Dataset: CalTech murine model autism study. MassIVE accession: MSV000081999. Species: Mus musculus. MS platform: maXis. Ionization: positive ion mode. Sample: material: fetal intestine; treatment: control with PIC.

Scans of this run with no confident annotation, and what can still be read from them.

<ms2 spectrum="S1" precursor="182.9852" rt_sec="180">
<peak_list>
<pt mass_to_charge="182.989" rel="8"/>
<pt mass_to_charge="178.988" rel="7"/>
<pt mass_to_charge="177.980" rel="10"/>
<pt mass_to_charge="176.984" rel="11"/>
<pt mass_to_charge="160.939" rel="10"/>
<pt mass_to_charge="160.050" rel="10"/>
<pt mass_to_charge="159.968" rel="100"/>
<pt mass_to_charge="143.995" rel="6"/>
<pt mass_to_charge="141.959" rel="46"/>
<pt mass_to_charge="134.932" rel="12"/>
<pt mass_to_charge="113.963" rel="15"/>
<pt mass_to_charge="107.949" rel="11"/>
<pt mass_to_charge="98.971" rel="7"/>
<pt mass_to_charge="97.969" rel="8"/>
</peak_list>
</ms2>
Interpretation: Reads as inorganic or metal-containing ion.

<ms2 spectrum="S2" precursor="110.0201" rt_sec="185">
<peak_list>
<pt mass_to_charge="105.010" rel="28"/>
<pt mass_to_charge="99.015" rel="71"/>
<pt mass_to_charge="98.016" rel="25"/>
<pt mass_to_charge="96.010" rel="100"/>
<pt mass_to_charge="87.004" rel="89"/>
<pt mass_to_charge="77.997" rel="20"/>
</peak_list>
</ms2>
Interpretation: Likely magnesium adduct ion: MgC2H4N3O+. This scan alone may not settle the call.

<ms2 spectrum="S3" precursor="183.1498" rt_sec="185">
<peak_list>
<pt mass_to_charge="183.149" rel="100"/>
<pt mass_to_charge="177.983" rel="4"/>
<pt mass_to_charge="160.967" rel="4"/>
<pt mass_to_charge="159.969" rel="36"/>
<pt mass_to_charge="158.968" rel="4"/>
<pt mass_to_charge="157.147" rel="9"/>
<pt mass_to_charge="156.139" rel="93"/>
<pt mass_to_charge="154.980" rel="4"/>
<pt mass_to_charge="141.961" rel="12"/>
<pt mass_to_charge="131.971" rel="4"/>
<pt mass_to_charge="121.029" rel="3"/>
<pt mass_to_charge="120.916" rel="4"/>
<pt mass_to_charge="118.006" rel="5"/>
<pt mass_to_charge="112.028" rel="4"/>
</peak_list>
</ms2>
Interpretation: Tentative composition C10H19N2O+.
Peak assignments: 183.149 precursor | 156.139 C9H18NO+ (HCN lost)

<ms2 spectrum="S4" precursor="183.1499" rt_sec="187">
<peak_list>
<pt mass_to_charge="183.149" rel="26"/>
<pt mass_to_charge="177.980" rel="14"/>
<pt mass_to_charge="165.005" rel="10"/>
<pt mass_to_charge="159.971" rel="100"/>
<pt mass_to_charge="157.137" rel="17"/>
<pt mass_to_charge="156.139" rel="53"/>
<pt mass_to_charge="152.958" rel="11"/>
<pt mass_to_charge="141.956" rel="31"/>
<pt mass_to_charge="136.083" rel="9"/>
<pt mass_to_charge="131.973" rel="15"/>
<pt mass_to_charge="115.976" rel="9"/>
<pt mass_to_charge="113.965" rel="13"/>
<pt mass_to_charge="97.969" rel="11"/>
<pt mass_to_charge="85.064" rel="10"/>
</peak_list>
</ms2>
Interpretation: The ion is C10H19N2O+. This scan alone may not settle the call. Much of the strong signal is not assigned to this ion.

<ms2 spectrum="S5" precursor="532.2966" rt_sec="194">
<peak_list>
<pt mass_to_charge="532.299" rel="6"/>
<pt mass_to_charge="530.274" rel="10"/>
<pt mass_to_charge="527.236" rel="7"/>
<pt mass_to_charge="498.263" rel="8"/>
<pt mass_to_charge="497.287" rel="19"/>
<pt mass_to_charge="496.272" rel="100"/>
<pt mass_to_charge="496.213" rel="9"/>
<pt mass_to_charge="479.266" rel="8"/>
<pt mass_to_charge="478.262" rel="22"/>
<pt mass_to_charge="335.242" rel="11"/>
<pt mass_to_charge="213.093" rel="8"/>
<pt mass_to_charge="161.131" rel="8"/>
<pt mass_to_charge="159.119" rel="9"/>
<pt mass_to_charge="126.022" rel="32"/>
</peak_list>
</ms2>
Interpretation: Tentative composition C26H46NO8S+. This scan alone may not settle the call.
Peak assignments: 532.299 precursor | 496.272 C26H42NO6S+ (2 H2O lost) | 478.262 C26H40NO5S+ (3 H2O lost) | 335.242 C21H35OS+ (C5H11NO7 lost) | 126.022 C2H8NO3S+
Possible structures for C26H45NO8S [M+H]+ (probability): CCC12CCC(O)CC1C(O)C(O)C1C3CCC(C(C)CCC(=O)NCCS(=O)(=O)O)C3C(O)CC12 (0.13) | CC(CCC(=O)NCCS(=O)(=O)O)C1CCC2C3C(O)CC4C(O)C(O)CCC4(C)C3CC(O)C12C (0.08) | CC(CCC(=O)NCCS(=O)(=O)O)C1CCC2(O)C3C(O)CC4CC(O)CC(O)C4(C)C3CCC12C (0.07) | CC(CC(O)C(=O)NCCS(=O)(=O)O)C1CC(O)C2C3C(O)CC4CC(O)CCC4(C)C3CCC12C (0.03) | none of these (0.69)

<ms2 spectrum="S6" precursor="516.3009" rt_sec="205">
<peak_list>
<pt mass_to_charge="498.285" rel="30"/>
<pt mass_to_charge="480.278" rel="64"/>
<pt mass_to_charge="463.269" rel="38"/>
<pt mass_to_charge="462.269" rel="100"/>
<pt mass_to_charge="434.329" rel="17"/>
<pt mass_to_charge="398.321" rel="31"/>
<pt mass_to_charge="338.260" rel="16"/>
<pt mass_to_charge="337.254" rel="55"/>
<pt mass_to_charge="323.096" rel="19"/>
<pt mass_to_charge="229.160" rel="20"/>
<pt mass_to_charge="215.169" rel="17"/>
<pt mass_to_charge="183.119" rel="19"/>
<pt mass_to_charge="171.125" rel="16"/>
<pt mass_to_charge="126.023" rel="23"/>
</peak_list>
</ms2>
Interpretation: Likely formula C26H45NO7S ([M+H]+, ion C26H46NO7S+).
Peak assignments: 480.278 C26H42NO5S+ (2 H2O lost) | 462.269 C26H40NO4S+ (3 H2O lost) | 434.329 C26H44NO4+ (H2O3S lost) | 337.254 C24H33O+ (C2H13NO6S lost) | 229.160 C16H21O+ | 126.023 C2H8NO3S+
Possible structures for C26H45NO7S [M+H]+ (probability): taurohyocholic acid, CC(CCC(=O)NCCS(=O)(=O)O)C1CCC2C3C(O)C(O)C4CC(O)CCC4(C)C3CCC12C (0.24) | CC(CCC(=O)NCCS(=O)(=O)O)C1CCC2C3(O)CCC4CC(O)CCC4(C)C3CC(O)C12C (0.06) | none of these (0.70)

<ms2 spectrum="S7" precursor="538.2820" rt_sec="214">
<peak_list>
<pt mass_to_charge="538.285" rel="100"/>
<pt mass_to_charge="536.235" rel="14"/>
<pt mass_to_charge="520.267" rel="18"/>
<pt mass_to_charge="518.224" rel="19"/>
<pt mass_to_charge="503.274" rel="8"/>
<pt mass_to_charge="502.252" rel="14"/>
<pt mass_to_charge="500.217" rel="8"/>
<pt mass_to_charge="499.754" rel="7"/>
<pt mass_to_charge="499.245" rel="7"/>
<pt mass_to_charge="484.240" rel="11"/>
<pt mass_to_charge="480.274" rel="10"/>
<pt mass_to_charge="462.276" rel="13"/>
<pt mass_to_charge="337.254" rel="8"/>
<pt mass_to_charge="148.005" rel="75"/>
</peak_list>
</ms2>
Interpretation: The ion is C26H45NNaO7S+. This scan alone may not settle the call.

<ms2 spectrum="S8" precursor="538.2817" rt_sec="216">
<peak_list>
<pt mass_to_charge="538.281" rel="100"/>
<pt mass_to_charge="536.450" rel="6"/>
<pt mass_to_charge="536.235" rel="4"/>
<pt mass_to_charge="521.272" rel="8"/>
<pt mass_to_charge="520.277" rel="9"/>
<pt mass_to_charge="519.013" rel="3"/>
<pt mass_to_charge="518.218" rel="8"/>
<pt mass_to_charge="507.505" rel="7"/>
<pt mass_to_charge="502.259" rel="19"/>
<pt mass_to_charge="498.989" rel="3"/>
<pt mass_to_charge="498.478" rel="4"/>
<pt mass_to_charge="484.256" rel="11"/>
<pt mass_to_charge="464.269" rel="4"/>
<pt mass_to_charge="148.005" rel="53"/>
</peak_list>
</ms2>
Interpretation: Likely formula C26H45NO7S ([M+Na]+, ion C26H45NNaO7S+).
Peak assignments: 538.281 precursor | 464.269 C22H42NO7S+ (C4H3Na lost) | 148.005 C2H7NNaO3S+

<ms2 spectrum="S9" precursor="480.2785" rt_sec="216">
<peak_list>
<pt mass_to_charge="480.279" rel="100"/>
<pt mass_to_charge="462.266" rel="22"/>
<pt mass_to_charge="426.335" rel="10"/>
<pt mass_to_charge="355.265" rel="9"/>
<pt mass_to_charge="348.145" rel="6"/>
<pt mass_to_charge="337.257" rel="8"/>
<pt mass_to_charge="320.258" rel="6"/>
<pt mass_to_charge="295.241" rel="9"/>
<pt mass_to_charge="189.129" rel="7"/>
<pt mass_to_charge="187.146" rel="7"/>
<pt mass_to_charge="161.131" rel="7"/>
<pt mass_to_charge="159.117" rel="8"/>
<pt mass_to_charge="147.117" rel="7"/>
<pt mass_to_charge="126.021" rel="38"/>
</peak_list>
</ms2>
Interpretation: The ion is C26H42NO5S+. May be an in-source fragment.

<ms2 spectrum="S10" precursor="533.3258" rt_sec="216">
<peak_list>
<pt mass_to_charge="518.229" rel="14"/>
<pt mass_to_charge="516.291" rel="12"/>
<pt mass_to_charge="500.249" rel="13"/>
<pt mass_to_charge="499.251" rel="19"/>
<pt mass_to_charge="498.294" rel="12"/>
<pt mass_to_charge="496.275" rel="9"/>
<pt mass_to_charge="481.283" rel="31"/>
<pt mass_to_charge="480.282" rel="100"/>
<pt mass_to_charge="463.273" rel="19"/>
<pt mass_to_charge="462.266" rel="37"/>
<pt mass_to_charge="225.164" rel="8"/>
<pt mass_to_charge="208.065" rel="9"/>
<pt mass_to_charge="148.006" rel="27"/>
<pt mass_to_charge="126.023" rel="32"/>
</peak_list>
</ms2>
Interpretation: The ion is C26H49N2O7S+.

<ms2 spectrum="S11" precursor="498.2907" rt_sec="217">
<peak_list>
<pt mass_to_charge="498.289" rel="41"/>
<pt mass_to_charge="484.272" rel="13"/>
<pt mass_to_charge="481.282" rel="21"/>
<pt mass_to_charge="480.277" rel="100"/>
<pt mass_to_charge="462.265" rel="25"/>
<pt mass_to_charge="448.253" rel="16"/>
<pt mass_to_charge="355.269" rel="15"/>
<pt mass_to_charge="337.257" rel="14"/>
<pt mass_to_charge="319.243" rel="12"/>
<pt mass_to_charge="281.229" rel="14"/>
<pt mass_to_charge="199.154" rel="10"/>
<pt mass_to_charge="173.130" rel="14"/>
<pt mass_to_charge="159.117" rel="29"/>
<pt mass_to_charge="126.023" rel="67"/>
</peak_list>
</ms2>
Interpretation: The ion is C26H44NO6S+. May be an in-source fragment.

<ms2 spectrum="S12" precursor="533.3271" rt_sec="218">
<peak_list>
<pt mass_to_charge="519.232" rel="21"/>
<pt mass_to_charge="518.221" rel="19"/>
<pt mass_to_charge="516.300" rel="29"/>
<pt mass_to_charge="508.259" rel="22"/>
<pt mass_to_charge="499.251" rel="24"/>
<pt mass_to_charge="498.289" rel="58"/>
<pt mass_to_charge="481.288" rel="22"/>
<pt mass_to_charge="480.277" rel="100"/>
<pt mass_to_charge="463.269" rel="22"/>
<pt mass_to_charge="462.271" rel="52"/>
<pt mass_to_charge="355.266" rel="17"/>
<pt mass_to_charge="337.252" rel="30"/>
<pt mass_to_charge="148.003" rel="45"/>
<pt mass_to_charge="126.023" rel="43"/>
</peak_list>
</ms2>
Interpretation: Tentatively taurohyocholic acid, CC(CCC(=O)NCCS(=O)(=O)O)C1CCC2C3C(O)C(O)C4CC(O)CCC4(C)C3CCC12C or a related isomer (C26H45NO7S, [M+NH4]+).
Peak assignments: 516.300 C26H46NO7S+ (NH3 lost) | 498.289 C26H44NO6S+ (H2O + NH3 lost) | 481.288 C26H43NO5S+• | 480.277 C26H42NO5S+ (2 H2O + NH3 lost) | 462.271 C26H40NO4S+ (H9NO3 lost) | 355.266 C21H39O2S+ (C5H10N2O5 lost) | 337.252 C16H37N2O3S+ (C10H12O4 lost) | 126.023 C2H8NO3S+

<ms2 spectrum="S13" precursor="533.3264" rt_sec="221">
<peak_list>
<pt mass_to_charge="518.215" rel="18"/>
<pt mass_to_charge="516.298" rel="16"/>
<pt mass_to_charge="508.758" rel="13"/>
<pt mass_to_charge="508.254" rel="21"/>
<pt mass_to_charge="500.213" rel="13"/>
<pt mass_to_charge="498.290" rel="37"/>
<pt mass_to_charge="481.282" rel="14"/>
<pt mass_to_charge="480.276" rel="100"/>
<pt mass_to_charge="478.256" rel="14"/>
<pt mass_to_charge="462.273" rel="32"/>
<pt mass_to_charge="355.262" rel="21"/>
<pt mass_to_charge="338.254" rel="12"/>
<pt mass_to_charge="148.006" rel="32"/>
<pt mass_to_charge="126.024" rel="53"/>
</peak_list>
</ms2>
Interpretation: The ion is C26H49N2O7S+. This scan alone may not settle the call.

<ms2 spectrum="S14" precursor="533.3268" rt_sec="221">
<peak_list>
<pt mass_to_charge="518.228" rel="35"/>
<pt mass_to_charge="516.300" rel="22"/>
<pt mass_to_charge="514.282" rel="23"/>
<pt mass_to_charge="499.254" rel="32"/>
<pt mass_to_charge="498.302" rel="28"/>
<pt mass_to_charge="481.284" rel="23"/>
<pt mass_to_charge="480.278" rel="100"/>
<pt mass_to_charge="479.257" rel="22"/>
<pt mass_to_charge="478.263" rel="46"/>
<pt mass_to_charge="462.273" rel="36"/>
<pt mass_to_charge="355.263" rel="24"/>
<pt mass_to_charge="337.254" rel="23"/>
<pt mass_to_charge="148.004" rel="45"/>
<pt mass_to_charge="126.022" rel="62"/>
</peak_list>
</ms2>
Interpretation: Likely formula C26H45NO7S ([M+NH4]+, ion C26H49N2O7S+).

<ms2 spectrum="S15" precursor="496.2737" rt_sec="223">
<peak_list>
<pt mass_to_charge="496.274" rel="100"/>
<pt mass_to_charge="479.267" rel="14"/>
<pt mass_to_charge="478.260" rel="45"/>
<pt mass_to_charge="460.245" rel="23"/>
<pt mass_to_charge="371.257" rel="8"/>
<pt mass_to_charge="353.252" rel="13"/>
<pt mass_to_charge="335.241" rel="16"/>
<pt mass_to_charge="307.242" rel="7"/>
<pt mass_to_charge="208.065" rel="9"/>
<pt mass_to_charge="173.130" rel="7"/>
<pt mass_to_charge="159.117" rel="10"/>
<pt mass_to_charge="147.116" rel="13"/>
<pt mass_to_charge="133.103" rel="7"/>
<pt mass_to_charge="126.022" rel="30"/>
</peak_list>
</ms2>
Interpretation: The ion is C26H42NO6S+. This scan alone may not settle the call.

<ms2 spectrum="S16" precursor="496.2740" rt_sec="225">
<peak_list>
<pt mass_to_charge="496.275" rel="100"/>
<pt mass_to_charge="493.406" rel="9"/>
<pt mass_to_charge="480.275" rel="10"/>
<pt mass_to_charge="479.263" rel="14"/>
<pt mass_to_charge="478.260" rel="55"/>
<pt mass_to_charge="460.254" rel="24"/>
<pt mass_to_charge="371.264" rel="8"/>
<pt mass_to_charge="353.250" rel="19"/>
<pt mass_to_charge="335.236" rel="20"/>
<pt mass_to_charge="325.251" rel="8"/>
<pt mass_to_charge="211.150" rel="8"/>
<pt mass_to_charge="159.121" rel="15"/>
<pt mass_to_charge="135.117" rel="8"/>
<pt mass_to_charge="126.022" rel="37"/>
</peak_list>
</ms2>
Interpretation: Likely formula C26H41NO6S ([M+H]+, ion C26H42NO6S+). Likely class: Steroids and steroid derivatives.
Peak assignments: 496.275 precursor | 460.254 C26H38NO4S+ (2 H2O lost) | 371.264 C21H39O3S+ (C5H3NO3 lost) | 353.250 C24H33O2+ (C2H9NO4S lost) | 335.236 C24H31O+ (C2H11NO5S lost) | 159.121 C9H19S+ | 135.117 C10H15+ | 126.022 C2H8NO3S+
Possible structures for C26H41NO6S [M+H]+ (probability): CC(CCC(=O)NCCS(=O)(=O)O)C1CCC2C3CCC4CC(=O)CCC4(C)C3=CC(O)C12C (in silico) (0.10) | CC(CCC(=O)NCCS(=O)(=O)O)C1CCC2C3C(=O)C=C4CC(O)CCC4(C)C3CCC12C (in silico) (0.04) | CC(CCC(=O)NCCS(=O)(=O)O)C1CCC2C3=C(C(=O)CC21C)C1(C)CCC(O)CC1CC3 (in silico) (0.04) | none of these (0.82)

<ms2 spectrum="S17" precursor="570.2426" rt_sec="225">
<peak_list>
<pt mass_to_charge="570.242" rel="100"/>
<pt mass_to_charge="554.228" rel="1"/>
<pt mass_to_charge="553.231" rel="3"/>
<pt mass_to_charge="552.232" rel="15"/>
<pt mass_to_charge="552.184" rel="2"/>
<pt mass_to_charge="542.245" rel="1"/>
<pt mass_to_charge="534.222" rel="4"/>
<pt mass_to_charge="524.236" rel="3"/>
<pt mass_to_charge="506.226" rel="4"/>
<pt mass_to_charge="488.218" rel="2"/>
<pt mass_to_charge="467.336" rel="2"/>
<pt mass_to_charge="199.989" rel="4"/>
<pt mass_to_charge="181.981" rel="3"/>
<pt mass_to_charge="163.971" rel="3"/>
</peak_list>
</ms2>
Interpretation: Mass differences fit H2O to 552.232, 2 H2O to 534.222, CH2O2 to 524.236, CH2O2 + H2O to 506.226. No formula scored well. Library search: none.

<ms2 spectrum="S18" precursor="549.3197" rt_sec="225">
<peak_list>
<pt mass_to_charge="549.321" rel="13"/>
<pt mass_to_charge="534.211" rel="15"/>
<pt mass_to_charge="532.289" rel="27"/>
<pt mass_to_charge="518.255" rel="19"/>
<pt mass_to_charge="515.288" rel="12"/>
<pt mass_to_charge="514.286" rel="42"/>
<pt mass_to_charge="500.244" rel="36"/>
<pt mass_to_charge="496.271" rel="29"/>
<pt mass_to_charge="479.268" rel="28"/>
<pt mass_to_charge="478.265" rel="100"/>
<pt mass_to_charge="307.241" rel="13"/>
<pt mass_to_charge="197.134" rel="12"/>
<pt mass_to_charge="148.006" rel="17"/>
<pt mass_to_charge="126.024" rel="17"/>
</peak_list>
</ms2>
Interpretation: Tentative composition C26H49N2O8S+. Another ion of the same compound would help confirm this.

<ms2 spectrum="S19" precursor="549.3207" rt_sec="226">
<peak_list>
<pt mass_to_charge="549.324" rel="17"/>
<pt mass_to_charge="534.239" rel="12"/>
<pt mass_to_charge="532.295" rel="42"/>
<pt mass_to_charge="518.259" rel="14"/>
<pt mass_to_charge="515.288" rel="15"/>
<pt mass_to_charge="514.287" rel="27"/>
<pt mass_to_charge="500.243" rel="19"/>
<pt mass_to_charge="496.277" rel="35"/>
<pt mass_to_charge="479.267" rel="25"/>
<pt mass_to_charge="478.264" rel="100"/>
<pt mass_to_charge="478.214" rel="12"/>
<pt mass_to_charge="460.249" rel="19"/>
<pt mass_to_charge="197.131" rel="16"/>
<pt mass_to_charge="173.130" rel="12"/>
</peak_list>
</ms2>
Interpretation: Tentative composition C26H49N2O8S+. Another ion of the same compound would help confirm this.
Peak assignments: 549.324 precursor | 532.295 C26H46NO8S+ (NH3 lost) | 514.287 C26H44NO7S+ (H2O + NH3 lost) | 478.264 C26H40NO5S+ (H9NO3 lost) | 460.249 C23H40O7S+•

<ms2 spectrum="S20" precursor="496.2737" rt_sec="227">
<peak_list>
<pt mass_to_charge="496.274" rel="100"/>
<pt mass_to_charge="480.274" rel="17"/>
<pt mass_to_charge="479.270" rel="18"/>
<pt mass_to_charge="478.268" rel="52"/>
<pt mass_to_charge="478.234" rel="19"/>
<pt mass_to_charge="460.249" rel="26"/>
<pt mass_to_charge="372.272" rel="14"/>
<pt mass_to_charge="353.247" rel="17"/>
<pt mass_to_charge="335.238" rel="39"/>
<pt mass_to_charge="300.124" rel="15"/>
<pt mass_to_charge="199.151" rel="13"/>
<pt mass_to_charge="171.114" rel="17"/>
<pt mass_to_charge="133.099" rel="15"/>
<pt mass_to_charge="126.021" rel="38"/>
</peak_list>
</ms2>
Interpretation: The ion is C26H42NO6S+.

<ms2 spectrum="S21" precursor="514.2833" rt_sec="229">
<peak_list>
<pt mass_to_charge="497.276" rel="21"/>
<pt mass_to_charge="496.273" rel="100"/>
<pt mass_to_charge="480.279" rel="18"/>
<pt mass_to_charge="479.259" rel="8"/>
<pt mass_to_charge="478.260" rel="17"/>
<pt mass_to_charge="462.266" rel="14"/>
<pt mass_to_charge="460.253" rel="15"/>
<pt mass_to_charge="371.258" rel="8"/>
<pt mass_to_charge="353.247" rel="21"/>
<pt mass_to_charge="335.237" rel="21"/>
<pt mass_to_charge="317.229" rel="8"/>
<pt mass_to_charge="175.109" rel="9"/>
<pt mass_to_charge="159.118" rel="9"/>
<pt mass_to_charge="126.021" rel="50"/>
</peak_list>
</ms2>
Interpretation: Likely formula C26H43NO7S ([M+H]+, ion C26H44NO7S+).
Peak assignments: 496.273 C26H42NO6S+ (H2O lost) | 460.253 C26H38NO4S+ (3 H2O lost) | 371.258 C24H35O3+ (C2H9NO4S lost) | 353.247 C24H33O2+ (C2H11NO5S lost) | 335.237 C24H31O+ (C2H13NO6S lost) | 317.229 C24H29+ (C2H15NO7S lost)
Possible structures for C26H43NO7S [M+H]+ (probability): 7-oxo-taurodeoxycholate, CC(CCC(=O)NCCS(=O)(=O)O)C1CCC2C3C(=O)CC4CC(O)CCC4(C)C3CC(O)C12C (0.23) | none of these (0.77)

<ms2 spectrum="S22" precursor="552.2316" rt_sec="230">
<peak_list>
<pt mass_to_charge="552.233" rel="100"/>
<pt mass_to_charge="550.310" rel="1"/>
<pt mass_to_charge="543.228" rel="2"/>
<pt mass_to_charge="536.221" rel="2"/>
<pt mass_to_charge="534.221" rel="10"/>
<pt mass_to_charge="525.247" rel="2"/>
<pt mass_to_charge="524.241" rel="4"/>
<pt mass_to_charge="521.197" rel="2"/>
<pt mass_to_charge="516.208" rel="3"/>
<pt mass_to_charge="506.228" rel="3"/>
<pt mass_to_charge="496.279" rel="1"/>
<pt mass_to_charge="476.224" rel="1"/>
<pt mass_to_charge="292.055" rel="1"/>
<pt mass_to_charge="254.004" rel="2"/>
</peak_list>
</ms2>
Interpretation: Mass differences fit H2O to 534.221, CH2O2 to 506.228. No formula scored well. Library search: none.

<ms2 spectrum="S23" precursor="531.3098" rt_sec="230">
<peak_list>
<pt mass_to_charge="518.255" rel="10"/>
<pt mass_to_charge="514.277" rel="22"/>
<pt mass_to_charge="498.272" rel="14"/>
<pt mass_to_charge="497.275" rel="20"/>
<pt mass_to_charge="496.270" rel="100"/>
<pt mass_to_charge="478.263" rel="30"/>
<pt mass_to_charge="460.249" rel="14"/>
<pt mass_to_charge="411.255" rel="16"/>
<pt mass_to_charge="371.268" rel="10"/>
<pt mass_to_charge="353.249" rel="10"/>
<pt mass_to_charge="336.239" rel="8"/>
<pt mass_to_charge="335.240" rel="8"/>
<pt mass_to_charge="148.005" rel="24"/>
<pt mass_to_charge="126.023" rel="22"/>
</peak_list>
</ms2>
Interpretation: Tentative composition C26H47N2O7S+. Another ion of the same compound would help confirm this.

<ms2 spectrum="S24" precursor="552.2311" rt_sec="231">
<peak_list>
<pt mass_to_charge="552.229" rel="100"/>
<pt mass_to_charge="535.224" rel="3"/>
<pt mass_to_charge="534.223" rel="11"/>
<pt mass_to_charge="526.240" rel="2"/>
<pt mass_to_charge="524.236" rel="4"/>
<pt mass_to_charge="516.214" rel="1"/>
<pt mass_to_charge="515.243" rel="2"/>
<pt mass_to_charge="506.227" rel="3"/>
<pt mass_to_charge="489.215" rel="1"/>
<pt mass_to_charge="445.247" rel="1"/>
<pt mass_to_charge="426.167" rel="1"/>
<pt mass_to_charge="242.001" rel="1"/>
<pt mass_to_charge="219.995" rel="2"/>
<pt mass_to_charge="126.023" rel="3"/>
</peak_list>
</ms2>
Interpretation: Mass differences fit CO to 524.236, CH2O2 to 506.227. Candidate ion formulas, none certain: C27H33F3N3O6+ (72% of fragment height). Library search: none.

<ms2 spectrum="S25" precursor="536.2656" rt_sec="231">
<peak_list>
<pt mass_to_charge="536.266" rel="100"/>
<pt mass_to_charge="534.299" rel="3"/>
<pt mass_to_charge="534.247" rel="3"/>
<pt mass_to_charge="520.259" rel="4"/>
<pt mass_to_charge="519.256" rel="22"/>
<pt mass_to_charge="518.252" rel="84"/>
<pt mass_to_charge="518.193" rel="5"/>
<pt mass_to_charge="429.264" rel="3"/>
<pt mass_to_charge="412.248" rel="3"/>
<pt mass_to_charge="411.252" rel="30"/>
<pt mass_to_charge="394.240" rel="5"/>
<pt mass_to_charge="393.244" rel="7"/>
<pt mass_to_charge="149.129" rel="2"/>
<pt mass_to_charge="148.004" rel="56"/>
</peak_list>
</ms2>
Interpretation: The ion is C26H43NNaO7S+. Another ion of the same compound would help confirm this.

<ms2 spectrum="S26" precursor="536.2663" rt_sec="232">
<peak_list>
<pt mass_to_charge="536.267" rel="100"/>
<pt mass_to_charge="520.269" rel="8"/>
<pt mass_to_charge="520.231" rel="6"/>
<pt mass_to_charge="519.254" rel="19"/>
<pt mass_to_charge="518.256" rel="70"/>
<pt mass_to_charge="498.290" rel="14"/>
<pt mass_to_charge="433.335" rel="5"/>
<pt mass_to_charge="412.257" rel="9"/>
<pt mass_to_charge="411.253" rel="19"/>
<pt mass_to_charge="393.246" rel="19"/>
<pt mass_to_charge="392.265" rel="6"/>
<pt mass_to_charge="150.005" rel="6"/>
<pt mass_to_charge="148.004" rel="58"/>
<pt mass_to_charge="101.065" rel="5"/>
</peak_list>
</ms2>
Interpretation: Tentatively CC(CCC(=O)NCCS(=O)(=O)O)C1CCC2C3C(O)CC4CC(O)CCC4(C)C3CC(=O)C12C or a related isomer (C26H43NO7S, [M+Na]+).
Peak assignments: 536.267 precursor | 518.256 C26H41NNaO6S+ (H2O lost) | 411.253 C24H36NaO4+ (C2H7NO3S lost) | 393.246 C23H37O3S+ (C3H6NNaO4 lost) | 392.265 C19H38NO7+ (C7H5NaS lost) | 150.005 C3H4NO6+

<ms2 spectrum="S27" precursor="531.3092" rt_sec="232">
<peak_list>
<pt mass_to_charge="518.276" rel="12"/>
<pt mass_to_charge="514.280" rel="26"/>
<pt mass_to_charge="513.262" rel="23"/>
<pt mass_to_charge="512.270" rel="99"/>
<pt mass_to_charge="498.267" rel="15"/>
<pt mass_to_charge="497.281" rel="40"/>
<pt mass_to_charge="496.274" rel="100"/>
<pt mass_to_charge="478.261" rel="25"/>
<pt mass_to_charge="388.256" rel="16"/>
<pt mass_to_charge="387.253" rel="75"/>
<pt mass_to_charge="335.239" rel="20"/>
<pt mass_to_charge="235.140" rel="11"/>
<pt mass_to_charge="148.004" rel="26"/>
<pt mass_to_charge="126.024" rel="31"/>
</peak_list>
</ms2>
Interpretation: Mass differences fit H2O + NH3 to 496.274. No formula scored well. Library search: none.

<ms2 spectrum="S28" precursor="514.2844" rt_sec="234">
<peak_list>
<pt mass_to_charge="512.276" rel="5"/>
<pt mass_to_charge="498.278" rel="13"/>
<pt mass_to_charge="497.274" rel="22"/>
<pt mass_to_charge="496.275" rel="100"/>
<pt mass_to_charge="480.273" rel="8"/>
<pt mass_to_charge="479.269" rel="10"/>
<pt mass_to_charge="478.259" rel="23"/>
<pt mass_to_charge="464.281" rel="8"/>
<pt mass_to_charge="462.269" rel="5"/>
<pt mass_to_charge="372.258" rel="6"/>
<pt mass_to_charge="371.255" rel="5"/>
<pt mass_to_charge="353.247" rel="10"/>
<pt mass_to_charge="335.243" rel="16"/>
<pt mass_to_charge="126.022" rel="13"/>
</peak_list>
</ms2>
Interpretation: Likely formula C26H43NO7S ([M+H]+, ion C26H44NO7S+).
Peak assignments: 496.275 C26H42NO6S+ (H2O lost) | 372.258 C20H38NO3S+ (C6H6O4 lost) | 126.022 C2H8NO3S+
Possible structures for C26H43NO7S [M+H]+ (probability): CC(CCC(=O)NCCS(=O)(=O)O)C1CCC2C3C(=O)C(O)C4CC(O)CCC4(C)C3CCC12C (in silico) (0.11) | 7-oxo-taurodeoxycholate, CC(CCC(=O)NCCS(=O)(=O)O)C1CCC2C3C(=O)CC4CC(O)CCC4(C)C3CC(O)C12C (0.09) | none of these (0.80)

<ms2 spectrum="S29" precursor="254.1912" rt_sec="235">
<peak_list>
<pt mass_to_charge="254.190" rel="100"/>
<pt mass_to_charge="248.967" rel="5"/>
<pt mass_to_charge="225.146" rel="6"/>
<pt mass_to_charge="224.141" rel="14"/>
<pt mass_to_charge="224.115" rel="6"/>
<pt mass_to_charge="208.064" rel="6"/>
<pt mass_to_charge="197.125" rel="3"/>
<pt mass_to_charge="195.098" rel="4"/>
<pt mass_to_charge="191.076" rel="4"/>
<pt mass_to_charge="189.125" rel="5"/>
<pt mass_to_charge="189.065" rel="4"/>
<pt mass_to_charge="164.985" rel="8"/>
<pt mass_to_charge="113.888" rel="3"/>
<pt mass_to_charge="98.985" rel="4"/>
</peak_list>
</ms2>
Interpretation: Tentative composition C18H24N+. This scan alone may not settle the call.
